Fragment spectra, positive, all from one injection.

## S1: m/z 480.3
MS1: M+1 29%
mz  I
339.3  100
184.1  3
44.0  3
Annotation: Ion formula probably C27H46NO6+. The call may need more than this one scan. Confidence 0.50. RT = 2.8 min

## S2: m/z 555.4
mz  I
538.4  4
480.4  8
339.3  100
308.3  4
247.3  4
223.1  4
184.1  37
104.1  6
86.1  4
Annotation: Ion formula probably C27H60N2O7P+. RT = 2.8 min

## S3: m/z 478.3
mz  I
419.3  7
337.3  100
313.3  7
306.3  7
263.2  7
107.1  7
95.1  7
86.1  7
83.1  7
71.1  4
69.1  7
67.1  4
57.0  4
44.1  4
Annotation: Ion formula probably C27H44NO6+. The call may need more than this one scan. Confidence 0.58. RT = 2.8 min

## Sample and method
Organism: Homo sapiens
Instrument: ABI Sciex 6600 TripleTOF
Preparation in this study: Cells extracted with acetonitrile:methanol:water 2:2:1 with labeled internal standards, homogenized, sonicated, dried, reconstituted in 50% acetonitrile; HILIC (BEH Amide) UPLC with TripleTOF 6600 IDA, positive mode.
This injection: genotype: wild type; strain: MCF-7; material: breast cancer cells; chromatography: Reversed phase; ACQUITY UPLC BEH Amide (100 x 2.1mm,1.7um)
Project: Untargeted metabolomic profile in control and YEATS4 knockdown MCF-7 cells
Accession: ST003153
